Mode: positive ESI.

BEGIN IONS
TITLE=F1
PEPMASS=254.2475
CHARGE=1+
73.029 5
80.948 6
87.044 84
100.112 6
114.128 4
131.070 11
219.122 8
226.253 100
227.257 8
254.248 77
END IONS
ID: Tentative composition C16H32NO+. (p = 0.82). tR 325 s.
Fragment ions: m/z 254.248 C16H32NO+ (precursor); m/z 226.253 C15H32N+ loss of CO; m/z 114.128 C7H16N+ loss of C9H16O; m/z 100.112 C6H14N+ loss of C10H18O

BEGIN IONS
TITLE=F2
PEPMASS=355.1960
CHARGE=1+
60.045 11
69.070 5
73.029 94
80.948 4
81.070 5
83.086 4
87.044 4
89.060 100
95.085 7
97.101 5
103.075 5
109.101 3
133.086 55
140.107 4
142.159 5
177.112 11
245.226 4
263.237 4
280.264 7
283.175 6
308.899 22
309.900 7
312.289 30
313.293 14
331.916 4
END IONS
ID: Likely formula C15H30O9 ([M+H]+, ion C15H31O9+). (p = 0.84). tR 339 s.
Fragment ions: m/z 283.175 C12H27O7+ loss of C3H4O2; m/z 177.112 C8H17O4+ loss of C7H14O5; m/z 133.086 C6H13O3+; m/z 103.075 C5H11O2+; m/z 97.101 C7H13+; m/z 95.085 C7H11+; m/z 89.060 C4H9O2+; m/z 87.044 C4H7O2+; m/z 83.086 C6H11+; m/z 81.070 C6H9+; m/z 73.029 C3H5O2+; m/z 69.070 C5H9+
Structure candidates for C15H30O9 [M+H]+, most likely first: O=COCCOCCOCCOCCOCCOCCOCCO (in silico) (0.13); O=C(O)CCOCCOCCOCCOCCOCCOCCO (0.07); other (0.80)

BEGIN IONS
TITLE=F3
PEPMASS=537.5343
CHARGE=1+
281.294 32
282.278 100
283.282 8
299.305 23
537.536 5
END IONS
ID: [M+H]+ of C34H68N2O2; a weak lead is N-[2-(hexadecanoylamino)ethyl]hexadecanamide, CCCCCCCCCCCCCCCC(=O)NCCNC(=O)CCCCCCCCCCCCCCC or something close to it. (p = 0.68). tR 331 s.
Fragment ions: m/z 537.536 C34H69N2O2+ (precursor); m/z 299.305 C18H39N2O+; m/z 282.278 C18H36NO+; m/z 281.294 C18H37N2+
Structure candidates for C34H68N2O2 [M+H]+, most likely first: N-[2-(hexadecanoylamino)ethyl]hexadecanamide, CCCCCCCCCCCCCCCC(=O)NCCNC(=O)CCCCCCCCCCCCCCC (0.68); other (0.32)

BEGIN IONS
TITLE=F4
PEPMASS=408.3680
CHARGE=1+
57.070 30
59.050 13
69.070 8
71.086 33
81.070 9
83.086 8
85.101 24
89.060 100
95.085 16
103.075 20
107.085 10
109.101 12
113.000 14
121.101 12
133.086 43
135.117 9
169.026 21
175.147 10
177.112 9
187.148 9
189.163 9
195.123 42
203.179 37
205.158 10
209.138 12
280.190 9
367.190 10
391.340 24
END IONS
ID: Tentative composition C22H50NO5+. (p = 0.61). tR 329 s.
Fragment ions: m/z 391.340 C22H47O5+ loss of NH3; m/z 209.138 C9H21O5+ loss of C13H29N; m/z 205.158 C14H21O+; m/z 203.179 C15H23+; m/z 195.123 C8H19O5+; m/z 189.163 C14H21+; m/z 187.148 C14H19+; m/z 175.147 C13H19+; m/z 135.117 C10H15+; m/z 121.101 C9H13+; m/z 109.101 C8H13+; m/z 107.085 C8H11+; m/z 103.075 C5H11O2+; m/z 95.085 C7H11+; m/z 85.101 C6H13+; m/z 83.086 C6H11+; m/z 81.070 C6H9+; m/z 71.086 C5H11+; m/z 69.070 C5H9+; m/z 59.050 C3H7O+; m/z 57.070 C4H9+
Structure candidates for C22H46O5 [M+NH4]+, most likely first: 2-[2-[2-(2-tetradecoxyethoxy)ethoxy]ethoxy]ethanol, CCCCCCCCCCCCCCOCCOCCOCCOCCO (0.38); other (0.62)

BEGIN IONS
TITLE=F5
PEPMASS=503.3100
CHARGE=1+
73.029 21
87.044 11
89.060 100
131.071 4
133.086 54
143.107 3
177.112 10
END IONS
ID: Low-mass fragments fit 133.086 C6H13O3+, 89.060 C4H9O2+, 87.044 C4H7O2+, 73.029 C3H5O2+. Possible markers: 133.086 (polyethylene glycol unit), 89.060 (polyethylene glycol unit). Formula candidates: C28H43N2O6+ 0.27. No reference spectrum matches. tR 318 s.

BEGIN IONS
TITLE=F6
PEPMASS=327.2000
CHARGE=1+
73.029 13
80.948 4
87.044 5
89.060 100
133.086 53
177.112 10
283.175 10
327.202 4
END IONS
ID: [M+H]+ of C14H30O8, probably heptaethylene glycol, OCCOCCOCCOCCOCCOCCOCCO. (p = 0.73). tR 325 s.
Fragment ions: m/z 327.202 C14H31O8+ (precursor); m/z 283.175 C12H27O7+ loss of C2H4O; m/z 177.112 C8H17O4+ from *CCOCCOCCOCCO; m/z 133.086 C6H13O3+ from *CCOCCOCCO; m/z 89.060 C4H9O2+ from *CCOCCO; m/z 87.044 C4H7O2+; m/z 73.029 C3H5O2+
Structure candidates for C14H30O8 [M+H]+, most likely first: heptaethylene glycol, OCCOCCOCCOCCOCCOCCOCCO (0.73); other (0.27)

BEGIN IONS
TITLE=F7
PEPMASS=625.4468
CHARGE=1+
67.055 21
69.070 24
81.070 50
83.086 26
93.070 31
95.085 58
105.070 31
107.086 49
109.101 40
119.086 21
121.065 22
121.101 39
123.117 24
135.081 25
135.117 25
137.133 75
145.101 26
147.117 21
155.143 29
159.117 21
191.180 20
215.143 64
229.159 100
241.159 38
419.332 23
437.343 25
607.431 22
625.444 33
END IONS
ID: Tentative composition C39H61O6+. A better scan would help confirm this. (p = 0.86). tR 320 s.
Fragment ions: m/z 625.444 C39H61O6+ (precursor); m/z 437.343 C30H45O2+ loss of C9H16O4; m/z 419.332 C30H43O+; m/z 241.159 C17H21O+; m/z 229.159 C16H21O+; m/z 215.143 C15H19O+; m/z 191.180 C14H23+; m/z 159.117 C12H15+; m/z 155.143 C10H19O+; m/z 147.117 C11H15+; m/z 145.101 C11H13+; m/z 137.133 C10H17+; m/z 135.117 C10H15+; m/z 135.081 C9H11O+; m/z 123.117 C9H15+; m/z 121.101 C9H13+; m/z 121.065 C8H9O+; m/z 119.086 C9H11+; m/z 109.101 C8H13+; m/z 107.086 C8H11+; m/z 105.070 C8H9+; m/z 95.085 C7H11+; m/z 93.070 C7H9+; m/z 83.086 C6H11+; m/z 81.070 C6H9+; m/z 69.070 C5H9+; m/z 67.055 C5H7+

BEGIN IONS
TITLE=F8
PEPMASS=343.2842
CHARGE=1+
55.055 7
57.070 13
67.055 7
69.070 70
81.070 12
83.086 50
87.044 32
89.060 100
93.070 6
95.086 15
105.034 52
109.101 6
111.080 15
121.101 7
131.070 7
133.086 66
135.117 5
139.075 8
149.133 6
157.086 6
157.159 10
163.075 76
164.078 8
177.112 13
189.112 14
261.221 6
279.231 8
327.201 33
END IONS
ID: Tentative composition C20H39O4+. (p = 0.61). tR 319 s.
Fragment ions: m/z 279.231 C18H31O2+ loss of C2H8O2; m/z 261.221 C18H29O+ loss of C2H10O3; m/z 189.112 C9H17O4+ loss of C11H22; m/z 157.159 C10H21O+ loss of C10H18O3; m/z 157.086 C8H13O3+ loss of C12H26O; m/z 149.133 C11H17+ loss of C9H22O4; m/z 139.075 C8H11O2+; m/z 135.117 C10H15+; m/z 131.070 C6H11O3+; m/z 121.101 C9H13+; m/z 111.080 C7H11O+; m/z 109.101 C8H13+; m/z 105.034 C7H5O+; m/z 95.086 C7H11+; m/z 93.070 C7H9+; m/z 87.044 C4H7O2+; m/z 83.086 C6H11+; m/z 81.070 C6H9+; m/z 69.070 C5H9+; m/z 67.055 C5H7+; m/z 57.070 C4H9+; m/z 55.055 C4H7+

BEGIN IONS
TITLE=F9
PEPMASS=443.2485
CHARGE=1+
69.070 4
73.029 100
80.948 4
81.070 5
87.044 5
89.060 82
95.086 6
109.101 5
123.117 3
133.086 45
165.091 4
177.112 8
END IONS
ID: Likely formula C19H38O11 ([M+H]+, ion C19H39O11+). (p = 0.75). tR 326 s.
Fragment ions: m/z 177.112 C8H17O4+; m/z 133.086 C6H13O3+; m/z 109.101 C8H13+; m/z 95.086 C7H11+; m/z 89.060 C4H9O2+; m/z 87.044 C4H7O2+; m/z 81.070 C6H9+; m/z 73.029 C3H5O2+
Structure candidates for C19H38O11 [M+H]+, most likely first: O=COCCOCCOCCOCCOCCOCCOCCOCCOCCO (in silico) (0.17); O=C(O)CCOCCOCCOCCOCCOCCOCCOCCOCCO (0.05); other (0.78)

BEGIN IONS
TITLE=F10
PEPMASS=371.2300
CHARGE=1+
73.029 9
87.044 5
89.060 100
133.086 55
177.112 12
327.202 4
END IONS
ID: Likely Octaethylene glycol, OCCOCCOCCOCCOCCOCCOCCOCCO or a close isomer (C16H34O9, [M+H]+). (p = 0.77). tR 323 s.
Fragment ions: m/z 327.202 C14H31O8+ loss of C2H4O; m/z 177.112 C8H17O4+ loss of C8H18O5; m/z 133.086 C6H13O3+; m/z 89.060 C4H9O2+; m/z 87.044 C4H7O2+; m/z 73.029 C3H5O2+
Structure candidates for C16H34O9 [M+H]+, most likely first: Octaethylene glycol, OCCOCCOCCOCCOCCOCCOCCOCCO (0.46); other (0.54)

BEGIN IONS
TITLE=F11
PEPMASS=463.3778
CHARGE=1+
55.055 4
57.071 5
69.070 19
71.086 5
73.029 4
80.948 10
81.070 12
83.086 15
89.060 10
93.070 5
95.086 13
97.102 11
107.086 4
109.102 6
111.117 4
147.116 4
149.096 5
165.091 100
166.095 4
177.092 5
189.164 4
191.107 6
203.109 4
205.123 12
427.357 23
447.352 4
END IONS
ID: [M+H]+ of C29H50O4; a weak lead is Cc1c(C)c2c(c(C)c1O)CCC(C)(CCCC(C)CCCC(C)(O)CCCC(C)(C)O)O2 or something close to it. (p = 0.51). tR 332 s.
Fragment ions: m/z 427.357 C29H47O2+ loss of 2 H2O; m/z 205.123 C13H17O2+; m/z 191.107 C12H15O2+; m/z 177.092 C11H13O2+; m/z 165.091 C10H13O2+; m/z 149.096 C10H13O+; m/z 111.117 C8H15+; m/z 109.102 C8H13+; m/z 97.102 C7H13+; m/z 95.086 C7H11+; m/z 93.070 C7H9+; m/z 83.086 C6H11+; m/z 81.070 C6H9+; m/z 73.029 C3H5O2+; m/z 71.086 C5H11+; m/z 69.070 C5H9+; m/z 57.071 C4H9+
Structure candidates for C29H50O4 [M+H]+, most likely first: Cc1c(C)c2c(c(C)c1O)CCC(C)(CCCC(C)CCCC(C)(O)CCCC(C)(C)O)O2 (0.15); Cc1c(C)c2c(c(C)c1O)CCC(C)(CCCC(C)CC(O)CC(C)CCCC(C)(C)O)O2 (0.05); other (0.80)

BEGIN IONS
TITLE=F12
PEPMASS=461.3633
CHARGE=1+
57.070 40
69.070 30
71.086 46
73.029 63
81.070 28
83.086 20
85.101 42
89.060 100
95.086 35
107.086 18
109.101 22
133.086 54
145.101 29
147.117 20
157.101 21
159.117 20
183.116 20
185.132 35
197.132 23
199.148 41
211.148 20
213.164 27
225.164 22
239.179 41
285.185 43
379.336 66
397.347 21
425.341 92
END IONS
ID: Tentative composition C29H49O4+. A better scan would help confirm this. (p = 0.78). tR 320 s.
Fragment ions: m/z 425.341 C29H45O2+ loss of 2 H2O; m/z 397.347 C28H45O+ loss of CH2O2 + H2O; m/z 379.336 C28H43+ loss of CH6O4; m/z 239.179 C18H23+; m/z 225.164 C17H21+; m/z 213.164 C16H21+; m/z 211.148 C16H19+; m/z 199.148 C15H19+; m/z 197.132 C15H17+; m/z 185.132 C14H17+; m/z 183.116 C14H15+; m/z 159.117 C12H15+; m/z 157.101 C12H13+; m/z 147.117 C11H15+; m/z 145.101 C11H13+; m/z 109.101 C8H13+; m/z 107.086 C8H11+; m/z 95.086 C7H11+; m/z 85.101 C6H13+; m/z 83.086 C6H11+; m/z 81.070 C6H9+; m/z 73.029 C3H5O2+; m/z 71.086 C5H11+; m/z 69.070 C5H9+; m/z 57.070 C4H9+

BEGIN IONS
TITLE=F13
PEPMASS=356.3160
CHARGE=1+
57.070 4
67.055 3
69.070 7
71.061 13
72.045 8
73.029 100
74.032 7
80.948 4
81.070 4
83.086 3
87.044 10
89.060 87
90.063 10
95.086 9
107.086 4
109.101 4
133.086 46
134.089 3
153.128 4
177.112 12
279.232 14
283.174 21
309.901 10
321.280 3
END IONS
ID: Tentative composition C21H42NO3+. (p = 0.59). tR 323 s.
Fragment ions: m/z 279.232 C18H31O2+ loss of C3H11NO; m/z 109.101 C8H13+; m/z 95.086 C7H11+; m/z 87.044 C4H7O2+; m/z 73.029 C3H5O2+; m/z 69.070 C5H9+

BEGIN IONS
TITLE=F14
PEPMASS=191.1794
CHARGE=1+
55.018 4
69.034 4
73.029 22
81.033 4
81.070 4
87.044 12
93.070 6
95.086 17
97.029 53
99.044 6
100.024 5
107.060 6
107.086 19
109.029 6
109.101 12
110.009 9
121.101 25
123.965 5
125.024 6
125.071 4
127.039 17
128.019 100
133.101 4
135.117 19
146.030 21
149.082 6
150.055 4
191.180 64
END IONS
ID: Composition C14H23+; not identified further. Some main peaks are unassigned, so the spectrum may be mixed. tR 318 s.

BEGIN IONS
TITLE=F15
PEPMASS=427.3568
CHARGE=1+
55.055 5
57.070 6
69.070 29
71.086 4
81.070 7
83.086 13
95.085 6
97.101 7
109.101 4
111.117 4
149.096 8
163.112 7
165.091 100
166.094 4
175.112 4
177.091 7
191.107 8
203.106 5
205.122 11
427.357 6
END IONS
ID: Likely formula C29H46O2 ([M+H]+, ion C29H47O2+). (p = 0.84). tR 330 s.
Fragment ions: m/z 427.357 C29H47O2+ (precursor); m/z 205.122 C13H17O2+; m/z 203.106 C13H15O2+; m/z 191.107 C12H15O2+; m/z 177.091 C11H13O2+; m/z 165.091 C10H13O2+; m/z 163.112 C11H15O+; m/z 149.096 C10H13O+; m/z 109.101 C8H13+; m/z 97.101 C7H13+; m/z 95.085 C7H11+; m/z 83.086 C6H11+; m/z 81.070 C6H9+; m/z 71.086 C5H11+; m/z 69.070 C5H9+; m/z 57.070 C4H9+; m/z 55.055 C4H7+
Structure candidates for C29H46O2 [M+H]+, most likely first: CC(C)=CCCC(C)=CCCC(C)CCCC1(C)CCc2c(C)c(O)c(C)c(C)c2O1 (0.49); other (0.51)

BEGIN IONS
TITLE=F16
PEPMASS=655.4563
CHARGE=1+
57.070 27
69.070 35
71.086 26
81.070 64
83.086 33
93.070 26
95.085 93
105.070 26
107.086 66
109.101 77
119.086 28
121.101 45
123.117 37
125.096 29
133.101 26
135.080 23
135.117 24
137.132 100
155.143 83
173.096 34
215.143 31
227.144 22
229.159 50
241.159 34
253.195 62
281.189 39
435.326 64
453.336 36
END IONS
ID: Tentative composition C40H63O7+. (p = 0.79). tR 332 s.
Fragment ions: m/z 453.336 C30H45O3+; m/z 435.326 C30H43O2+; m/z 281.189 C20H25O+; m/z 253.195 C19H25+; m/z 241.159 C17H21O+; m/z 229.159 C16H21O+; m/z 227.144 C16H19O+; m/z 215.143 C15H19O+; m/z 173.096 C12H13O+; m/z 155.143 C10H19O+; m/z 137.132 C10H17+; m/z 135.117 C10H15+; m/z 135.080 C9H11O+; m/z 133.101 C10H13+; m/z 125.096 C8H13O+; m/z 123.117 C9H15+; m/z 121.101 C9H13+; m/z 119.086 C9H11+; m/z 109.101 C8H13+; m/z 107.086 C8H11+; m/z 105.070 C8H9+; m/z 95.085 C7H11+; m/z 93.070 C7H9+; m/z 83.086 C6H11+; m/z 81.070 C6H9+; m/z 71.086 C5H11+; m/z 69.070 C5H9+; m/z 57.070 C4H9+

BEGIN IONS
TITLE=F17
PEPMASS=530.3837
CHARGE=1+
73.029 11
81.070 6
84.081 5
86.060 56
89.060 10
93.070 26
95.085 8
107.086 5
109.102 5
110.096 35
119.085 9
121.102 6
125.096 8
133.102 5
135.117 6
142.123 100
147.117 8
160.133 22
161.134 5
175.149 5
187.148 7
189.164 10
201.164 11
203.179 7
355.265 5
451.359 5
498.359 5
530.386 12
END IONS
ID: Tentative composition C32H52NO5+. (p = 0.89). tR 321 s.
Fragment ions: m/z 530.386 C32H52NO5+ (precursor); m/z 498.359 C31H48NO4+ loss of CH4O; m/z 451.359 C31H47O2+ loss of CH5NO3; m/z 355.265 C24H35O2+ loss of C8H17NO3; m/z 203.179 C15H23+; m/z 201.164 C15H21+; m/z 189.164 C14H21+; m/z 187.148 C14H19+; m/z 175.149 C13H19+; m/z 160.133 C8H18NO2+; m/z 147.117 C11H15+; m/z 142.123 C8H16NO+; m/z 135.117 C10H15+; m/z 133.102 C10H13+; m/z 125.096 C8H13O+; m/z 121.102 C9H13+; m/z 119.085 C9H11+; m/z 110.096 C7H12N+; m/z 109.102 C8H13+; m/z 107.086 C8H11+; m/z 95.085 C7H11+; m/z 93.070 C7H9+; m/z 86.060 C4H8NO+; m/z 84.081 C5H10N+; m/z 81.070 C6H9+; m/z 73.029 C3H5O2+
Structure candidates for C32H51NO5 [M+H]+, most likely first: COC(=O)CCCCCCNC(=O)C(C)C1CCC2C3CC=C4CC(OC(C)=O)CCC4(C)C3CCC12C (0.05); COC1CC(C)CNC1=C(C)C1C(OC(C)=O)CC2C3CCC4CC(OC(C)=O)CCC4(C)C3CCC21C (0.03); CC(CCC(=O)NCCCCCCCC(=O)O)C1CCC2C3C(=O)CC4CC(=O)CCC4(C)C3CCC12C (in silico) (0.03); other (0.89)

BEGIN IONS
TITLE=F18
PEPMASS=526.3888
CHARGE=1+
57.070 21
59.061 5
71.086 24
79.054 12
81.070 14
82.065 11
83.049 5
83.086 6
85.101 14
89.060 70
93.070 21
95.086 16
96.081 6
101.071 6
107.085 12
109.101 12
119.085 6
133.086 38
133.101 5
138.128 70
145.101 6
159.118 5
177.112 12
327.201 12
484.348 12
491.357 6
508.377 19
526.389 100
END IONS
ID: Low-mass fragments fit 159.118 C12H15+, 145.101 C11H13+, 138.128 C9H16N+, 133.101 C10H13+, 133.086 C6H13O3+, 119.085 C9H11+, 109.101 C8H13+, 107.085 C8H11+, 101.071 C4H9N2O+, 96.081 C6H10N+, 95.086 C7H11+, 93.070 C7H9+, 89.060 C4H9O2+, 85.101 C6H13+, 83.086 C6H11+, 83.049 C5H7O+, 82.065 C5H8N+, 81.070 C6H9+, 79.054 C6H7+, 71.086 C5H11+, 59.061 C2H7N2+, 57.070 C4H9+. Possible markers: 133.086 (polyethylene glycol unit), 89.060 (polyethylene glycol unit). No confident formula. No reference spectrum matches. tR 321 s.

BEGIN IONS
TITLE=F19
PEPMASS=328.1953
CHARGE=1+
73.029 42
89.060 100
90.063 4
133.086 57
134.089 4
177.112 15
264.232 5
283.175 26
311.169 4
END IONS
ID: [M+NH4]+ of C13H26O8, probably O=COCCOCCOCCOCCOCCOCCO. Likely class: Carboxylic acids and derivatives. (p = 0.75). tR 336 s.
Fragment ions: m/z 283.175 C12H27O7+ loss of CH3NO; m/z 177.112 C8H17O4+ from *CCOCCOCCOCCO; m/z 133.086 C6H13O3+ from *CCOCCOCCO; m/z 89.060 C4H9O2+ from *CCOCCO; m/z 73.029 C3H5O2+
Structure candidates for C13H26O8 [M+NH4]+, most likely first: O=COCCOCCOCCOCCOCCOCCO (0.75); other (0.25)

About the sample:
Source given for the study: environmental samples
MS platform: Q Exactive
Preparation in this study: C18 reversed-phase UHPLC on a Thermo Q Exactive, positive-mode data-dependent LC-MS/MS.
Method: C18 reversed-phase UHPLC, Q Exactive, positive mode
Project: EMP 500 Metabolomics
